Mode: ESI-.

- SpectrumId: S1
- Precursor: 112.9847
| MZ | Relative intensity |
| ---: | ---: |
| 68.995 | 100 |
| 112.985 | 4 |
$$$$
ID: [M-H]- of C2HF3O2, probably Trifluoroacetic acid, O=C(O)C(F)(F)F. This scan alone may not settle the call. (p = 0.76). RT = 68 s CE 57.
Structure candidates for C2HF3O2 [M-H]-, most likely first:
  Trifluoroacetic acid, O=C(O)C(F)(F)F, p=0.76
  none of these, p=0.24
Fragment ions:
  68.995 = CF3- (CO2 lost)
  112.985 = C2F3O2- precursor

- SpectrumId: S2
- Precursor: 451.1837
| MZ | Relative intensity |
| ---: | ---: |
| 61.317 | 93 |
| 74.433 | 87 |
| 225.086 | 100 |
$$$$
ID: Composition C20H27N4O8-; not identified further. Another ion of the same compound would help confirm this. Much of the strong signal is not assigned to this ion. RT = 69 s CE 57.

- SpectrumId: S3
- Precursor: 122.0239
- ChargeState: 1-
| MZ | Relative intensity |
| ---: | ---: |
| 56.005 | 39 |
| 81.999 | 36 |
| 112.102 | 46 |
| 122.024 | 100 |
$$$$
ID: Ion formula probably C6H4NO2-. Much of the strong signal is not assigned to this ion. RT = 69 s CE 57.

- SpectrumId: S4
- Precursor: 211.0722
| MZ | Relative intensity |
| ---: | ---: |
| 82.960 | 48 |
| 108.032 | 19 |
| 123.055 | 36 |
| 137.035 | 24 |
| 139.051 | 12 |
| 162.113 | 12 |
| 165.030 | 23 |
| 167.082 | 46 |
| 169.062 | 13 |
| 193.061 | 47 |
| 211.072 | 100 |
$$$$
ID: Precursor loses H2O to 193.061, C2H2O to 169.062, CO2 to 167.082, C2H6O to 165.030. RT = 70 s CE 57.

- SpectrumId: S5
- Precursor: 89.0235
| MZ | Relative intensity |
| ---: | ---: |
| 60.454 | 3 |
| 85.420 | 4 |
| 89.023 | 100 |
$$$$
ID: Composition C3H5O3-; not identified further. This scan alone may not settle the call. RT = 71 s CE 57.

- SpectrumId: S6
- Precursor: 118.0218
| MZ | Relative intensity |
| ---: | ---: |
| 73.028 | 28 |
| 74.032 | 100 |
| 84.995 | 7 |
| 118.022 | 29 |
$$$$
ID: Composition C4H5O4-; not identified further. What was isolated is the M+1 isotope of that ion. RT = 72 s CE 57.

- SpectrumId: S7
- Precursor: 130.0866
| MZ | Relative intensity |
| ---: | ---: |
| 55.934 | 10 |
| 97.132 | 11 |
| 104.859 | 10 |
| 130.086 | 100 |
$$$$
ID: Ion formula probably C6H12NO2-. RT = 72 s CE 57.

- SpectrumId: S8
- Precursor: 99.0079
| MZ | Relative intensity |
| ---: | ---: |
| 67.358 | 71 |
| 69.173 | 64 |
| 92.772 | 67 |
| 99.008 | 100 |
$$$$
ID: Composition C4H3O3-; not identified further. This scan alone may not settle the call. Much of the strong signal is not assigned to this ion. RT = 73 s CE 57.

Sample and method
Mass spectrometer: Thermo Q Exactive HF hybrid Orbitrap
Run details: treatment: Repaglinide; dose: 20 µM; medium: Brain Heart Infusion; run type: medium control; material: bacterial growth medium; sample source: bacterial growth media
Data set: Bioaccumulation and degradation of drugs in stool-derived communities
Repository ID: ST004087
